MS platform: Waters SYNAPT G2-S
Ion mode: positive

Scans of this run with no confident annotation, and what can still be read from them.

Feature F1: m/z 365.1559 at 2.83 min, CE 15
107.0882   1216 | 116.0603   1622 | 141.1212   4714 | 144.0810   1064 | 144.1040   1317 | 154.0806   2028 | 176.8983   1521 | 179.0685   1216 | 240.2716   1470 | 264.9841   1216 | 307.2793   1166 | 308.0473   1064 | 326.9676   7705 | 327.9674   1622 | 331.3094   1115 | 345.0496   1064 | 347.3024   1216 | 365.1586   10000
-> Fragments with one fitting formula: 144.0810 C10H10N+.

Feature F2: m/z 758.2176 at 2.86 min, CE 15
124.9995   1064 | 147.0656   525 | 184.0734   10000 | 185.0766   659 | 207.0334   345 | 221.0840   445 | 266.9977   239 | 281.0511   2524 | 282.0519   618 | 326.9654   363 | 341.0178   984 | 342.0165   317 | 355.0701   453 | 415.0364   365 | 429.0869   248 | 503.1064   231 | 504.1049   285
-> Reads as siloxane background ion. This scan alone may not settle the call. The spectrum may be mixed.

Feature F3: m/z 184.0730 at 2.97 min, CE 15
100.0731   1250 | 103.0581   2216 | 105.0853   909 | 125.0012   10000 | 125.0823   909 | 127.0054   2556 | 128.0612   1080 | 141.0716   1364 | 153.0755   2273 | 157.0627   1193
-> Tentative composition C5H15NO4P+. Possibly formed in the source.
Peak assignments: m/z 157.0627 C4H14O4P+ (loss of HCN); m/z 125.0012 C2H6O4P+ (loss of C3H9N)

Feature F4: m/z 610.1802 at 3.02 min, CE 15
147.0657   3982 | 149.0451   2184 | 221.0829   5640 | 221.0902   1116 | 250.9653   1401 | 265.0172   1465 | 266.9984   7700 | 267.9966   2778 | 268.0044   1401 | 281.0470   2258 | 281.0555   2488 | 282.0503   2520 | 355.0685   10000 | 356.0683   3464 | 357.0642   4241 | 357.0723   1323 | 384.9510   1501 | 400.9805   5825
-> Reads as siloxane background ion.

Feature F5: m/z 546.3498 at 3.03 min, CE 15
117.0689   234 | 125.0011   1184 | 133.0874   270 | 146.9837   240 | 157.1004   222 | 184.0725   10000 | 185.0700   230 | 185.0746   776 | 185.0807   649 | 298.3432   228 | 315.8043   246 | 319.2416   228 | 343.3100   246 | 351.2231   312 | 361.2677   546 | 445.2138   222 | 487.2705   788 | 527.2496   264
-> A weak lead: LPC 20:3, C28H52NO7P, [M+H]+. This scan alone may not settle the call.
Peak assignments: m/z 185.0807 C9H13O4+; m/z 184.0725 C5H15NO4P+; m/z 125.0011 C2H6O4P+

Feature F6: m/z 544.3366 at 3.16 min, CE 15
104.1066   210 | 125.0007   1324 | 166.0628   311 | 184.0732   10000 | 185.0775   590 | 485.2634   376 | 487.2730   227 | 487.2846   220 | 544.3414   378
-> Likely the lipid LPC 20:4 (C28H50NO7P, [M+H]+).
Peak assignments: m/z 544.3414 precursor; m/z 184.0732 C5H15NO4P+; m/z 125.0007 C2H6O4P+

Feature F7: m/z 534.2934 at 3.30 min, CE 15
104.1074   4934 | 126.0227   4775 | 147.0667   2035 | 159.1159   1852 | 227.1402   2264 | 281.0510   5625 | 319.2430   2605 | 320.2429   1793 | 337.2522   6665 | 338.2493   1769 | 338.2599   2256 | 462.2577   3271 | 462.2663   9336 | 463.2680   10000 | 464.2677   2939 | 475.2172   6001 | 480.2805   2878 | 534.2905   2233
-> The ion is C24H50KNO7P+. This ion alone may not settle the call.

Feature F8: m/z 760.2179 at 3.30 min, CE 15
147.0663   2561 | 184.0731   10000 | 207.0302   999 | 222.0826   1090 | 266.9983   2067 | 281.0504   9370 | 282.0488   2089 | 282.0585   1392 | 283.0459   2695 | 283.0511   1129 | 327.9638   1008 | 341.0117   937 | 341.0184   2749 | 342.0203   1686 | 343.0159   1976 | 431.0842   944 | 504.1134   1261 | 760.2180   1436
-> Reads as siloxane background ion. The spectrum may be mixed.

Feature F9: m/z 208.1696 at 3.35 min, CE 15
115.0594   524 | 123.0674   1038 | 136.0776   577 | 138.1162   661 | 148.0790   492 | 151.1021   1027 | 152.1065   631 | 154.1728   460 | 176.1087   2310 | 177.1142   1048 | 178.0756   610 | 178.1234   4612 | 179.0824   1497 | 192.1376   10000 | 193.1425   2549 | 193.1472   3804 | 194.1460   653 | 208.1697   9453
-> Tentative composition C13H22NO+.
Candidates for C13H21NO [M+H]+, with the chance of each: 0.14 CC(C)(C)c1ccc(O)c(C(C)(C)C)n1 (in silico); 0.86 not listed
Peak assignments: m/z 208.1697 precursor; m/z 193.1472 C12H19NO+•; m/z 192.1376 C12H18NO+ (loss of CH4); m/z 178.1234 C11H16NO+ (loss of C2H6); m/z 152.1065 C9H14NO+ (loss of C4H8); m/z 123.0674 C7H9NO+•

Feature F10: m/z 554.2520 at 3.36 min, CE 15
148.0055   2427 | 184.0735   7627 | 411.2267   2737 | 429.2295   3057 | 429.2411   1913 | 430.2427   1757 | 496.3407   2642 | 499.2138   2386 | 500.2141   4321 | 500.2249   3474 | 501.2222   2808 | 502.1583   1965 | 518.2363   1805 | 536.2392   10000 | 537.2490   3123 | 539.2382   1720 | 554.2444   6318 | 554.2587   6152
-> Precursor loses 2 H2O to 518.2363, 3 H2O to 500.2249. Formula candidates: C27H41NO9P+ (score 0.21, explains 81%).

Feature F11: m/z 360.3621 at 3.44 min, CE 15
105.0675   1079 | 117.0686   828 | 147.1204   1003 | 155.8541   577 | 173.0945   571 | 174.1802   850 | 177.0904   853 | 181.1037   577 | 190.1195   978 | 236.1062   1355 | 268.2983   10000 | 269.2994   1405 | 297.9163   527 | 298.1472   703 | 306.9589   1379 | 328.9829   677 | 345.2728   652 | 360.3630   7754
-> [M]+ of C25H46N; a weak lead is Cetalkonium, CCCCCCCCCCCCCCCC[N+](C)(C)Cc1ccccc1 or something close to it.
Candidates for C25H46N [M]+, with the chance of each: 0.61 Cetalkonium, CCCCCCCCCCCCCCCC[N+](C)(C)Cc1ccccc1; 0.04 benzyl-diethyl-tetradecylazanium, CCCCCCCCCCCCCC[N+](CC)(CC)Cc1ccccc1; 0.35 not listed
Peak assignments: m/z 360.3630 precursor; m/z 268.2983 C18H38N+ (loss of C7H8)

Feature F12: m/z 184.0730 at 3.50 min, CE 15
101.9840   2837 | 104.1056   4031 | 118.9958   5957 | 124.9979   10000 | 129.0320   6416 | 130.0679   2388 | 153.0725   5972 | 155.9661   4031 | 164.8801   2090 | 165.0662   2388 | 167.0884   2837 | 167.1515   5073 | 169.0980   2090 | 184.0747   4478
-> The ion is C5H15NO4P+. This scan alone may not settle the call. Much of the strong signal is not assigned to this ion.

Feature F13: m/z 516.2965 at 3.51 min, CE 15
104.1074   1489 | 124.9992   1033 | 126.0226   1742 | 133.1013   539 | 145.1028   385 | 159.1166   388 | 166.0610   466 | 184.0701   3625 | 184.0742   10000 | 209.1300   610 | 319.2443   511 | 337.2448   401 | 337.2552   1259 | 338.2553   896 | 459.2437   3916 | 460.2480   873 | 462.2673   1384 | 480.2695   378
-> Precursor loses 3 H2O to 462.2673. Fragments with one fitting formula: 133.1013 C10H13+, 104.1074 C5H14NO+.

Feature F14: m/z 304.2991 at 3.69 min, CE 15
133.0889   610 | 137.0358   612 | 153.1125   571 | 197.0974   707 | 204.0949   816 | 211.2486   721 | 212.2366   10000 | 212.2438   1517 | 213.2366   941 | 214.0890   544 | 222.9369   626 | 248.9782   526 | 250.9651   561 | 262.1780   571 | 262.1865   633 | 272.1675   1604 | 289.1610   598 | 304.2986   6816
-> [M]+ of C21H38N; a weak lead is Benzododecinium, CCCCCCCCCCCC[N+](C)(C)Cc1ccccc1 or something close to it.
Candidates for C21H38N [M]+, with the chance of each: 0.57 Benzododecinium, CCCCCCCCCCCC[N+](C)(C)Cc1ccccc1; 0.43 not listed
Peak assignments: m/z 304.2986 precursor; m/z 212.2366 C14H30N+ (loss of C7H8)

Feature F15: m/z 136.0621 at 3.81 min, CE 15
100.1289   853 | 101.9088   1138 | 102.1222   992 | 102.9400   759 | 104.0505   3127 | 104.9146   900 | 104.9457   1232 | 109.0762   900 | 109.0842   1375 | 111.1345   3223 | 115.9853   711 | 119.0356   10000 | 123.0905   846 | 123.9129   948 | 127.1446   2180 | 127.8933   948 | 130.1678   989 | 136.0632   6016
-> The ion is C5H6N5+. This scan alone may not settle the call.

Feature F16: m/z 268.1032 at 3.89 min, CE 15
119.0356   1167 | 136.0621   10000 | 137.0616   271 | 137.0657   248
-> [M+H]+ of C10H13N5O4; best candidate, uncertain: Adenosine, Nc1ncnc2c1ncn2C1OC(CO)C(O)C1O.
Candidates for C10H13N5O4 [M+H]+, with the chance of each: 0.65 Adenosine, Nc1ncnc2c1ncn2C1OC(CO)C(O)C1O; 0.35 not listed
Peak assignments: m/z 136.0621 C5H6N5+; m/z 119.0356 C5H3N4+

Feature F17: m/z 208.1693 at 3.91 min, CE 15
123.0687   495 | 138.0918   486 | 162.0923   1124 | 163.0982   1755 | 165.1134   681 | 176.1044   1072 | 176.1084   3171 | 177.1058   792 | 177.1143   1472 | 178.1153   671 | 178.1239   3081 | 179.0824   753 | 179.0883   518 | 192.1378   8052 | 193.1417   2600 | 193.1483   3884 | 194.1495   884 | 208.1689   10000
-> Tentative composition C13H22NO+.

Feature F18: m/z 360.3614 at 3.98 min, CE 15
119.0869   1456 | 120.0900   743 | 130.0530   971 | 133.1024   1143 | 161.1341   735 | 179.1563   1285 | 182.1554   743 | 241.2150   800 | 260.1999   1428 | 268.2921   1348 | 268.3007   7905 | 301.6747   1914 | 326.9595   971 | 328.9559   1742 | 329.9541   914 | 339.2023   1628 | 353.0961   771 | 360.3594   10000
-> [M]+ of C25H46N; a weak lead is Cetalkonium, CCCCCCCCCCCCCCCC[N+](C)(C)Cc1ccccc1 or something close to it.

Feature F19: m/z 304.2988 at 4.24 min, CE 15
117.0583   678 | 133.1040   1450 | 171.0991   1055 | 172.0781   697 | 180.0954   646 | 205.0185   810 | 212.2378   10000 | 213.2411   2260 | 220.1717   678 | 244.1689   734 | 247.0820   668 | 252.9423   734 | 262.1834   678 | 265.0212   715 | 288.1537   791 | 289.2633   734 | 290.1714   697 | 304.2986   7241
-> [M]+ of C21H38N; a weak lead is Benzododecinium, CCCCCCCCCCCC[N+](C)(C)Cc1ccccc1 or something close to it.
Candidates for C21H38N [M]+, with the chance of each: 0.57 Benzododecinium, CCCCCCCCCCCC[N+](C)(C)Cc1ccccc1; 0.43 not listed
Peak assignments: m/z 304.2986 precursor; m/z 212.2378 C14H30N+ (loss of C7H8)

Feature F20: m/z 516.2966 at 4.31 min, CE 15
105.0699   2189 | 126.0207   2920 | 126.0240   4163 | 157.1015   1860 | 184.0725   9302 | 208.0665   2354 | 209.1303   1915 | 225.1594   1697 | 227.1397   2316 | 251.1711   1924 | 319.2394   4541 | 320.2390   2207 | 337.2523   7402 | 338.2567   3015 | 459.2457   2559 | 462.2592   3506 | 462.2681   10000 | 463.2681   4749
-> Precursor loses 3 H2O to 462.2681. Fragments with one fitting formula: 157.1015 C12H13+, 105.0699 C8H9+.

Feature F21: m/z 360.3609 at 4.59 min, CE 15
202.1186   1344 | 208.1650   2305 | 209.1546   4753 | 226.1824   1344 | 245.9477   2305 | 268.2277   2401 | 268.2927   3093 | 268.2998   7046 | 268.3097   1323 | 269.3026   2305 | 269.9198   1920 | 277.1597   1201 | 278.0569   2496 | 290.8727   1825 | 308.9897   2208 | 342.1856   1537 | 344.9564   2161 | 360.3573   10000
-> [M]+ of C25H46N; a weak lead is Cetalkonium, CCCCCCCCCCCCCCCC[N+](C)(C)Cc1ccccc1 or something close to it. Much of the strong signal is not assigned to this ion.

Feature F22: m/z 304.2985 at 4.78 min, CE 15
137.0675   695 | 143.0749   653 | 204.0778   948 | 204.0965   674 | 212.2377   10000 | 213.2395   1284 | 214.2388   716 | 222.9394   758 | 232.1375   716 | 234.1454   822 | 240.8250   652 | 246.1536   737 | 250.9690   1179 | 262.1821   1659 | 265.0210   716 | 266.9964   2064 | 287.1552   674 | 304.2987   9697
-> [M]+ of C21H38N; a weak lead is Benzododecinium, CCCCCCCCCCCC[N+](C)(C)Cc1ccccc1 or something close to it. Likely class: Benzene and substituted derivatives.
Candidates for C21H38N [M]+, with the chance of each: 0.52 Benzododecinium, CCCCCCCCCCCC[N+](C)(C)Cc1ccccc1; 0.48 not listed
Peak assignments: m/z 304.2987 precursor; m/z 212.2377 C14H30N+ (loss of C7H8)

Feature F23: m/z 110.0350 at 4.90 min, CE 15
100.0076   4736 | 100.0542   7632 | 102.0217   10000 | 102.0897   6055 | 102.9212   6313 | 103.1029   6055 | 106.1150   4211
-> Tentative composition C4H4N3O+. Possibly formed in the source. Much of the strong signal is not assigned to this ion.

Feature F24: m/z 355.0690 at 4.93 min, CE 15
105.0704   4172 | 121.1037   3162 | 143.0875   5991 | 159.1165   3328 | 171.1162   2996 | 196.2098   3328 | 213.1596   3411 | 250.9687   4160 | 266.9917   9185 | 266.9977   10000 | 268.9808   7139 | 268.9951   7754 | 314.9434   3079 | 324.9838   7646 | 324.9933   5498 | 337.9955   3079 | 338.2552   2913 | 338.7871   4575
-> Fragments with one fitting formula: 105.0704 C8H9+. The spectrum may be mixed.

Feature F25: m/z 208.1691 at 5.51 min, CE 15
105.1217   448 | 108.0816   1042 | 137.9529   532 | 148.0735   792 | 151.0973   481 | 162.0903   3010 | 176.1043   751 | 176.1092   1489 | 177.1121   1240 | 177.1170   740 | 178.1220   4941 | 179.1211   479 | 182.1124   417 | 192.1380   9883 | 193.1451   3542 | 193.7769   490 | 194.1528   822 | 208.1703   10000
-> C13H22NO+; most likely C13H21NO as [M+H]+. No structure assigned. This scan alone may not settle the call.
Peak assignments: m/z 208.1703 precursor; m/z 193.1451 C12H19NO+•; m/z 192.1380 C12H18NO+ (loss of CH4); m/z 178.1220 C11H16NO+ (loss of C2H6); m/z 108.0816 C7H10N+
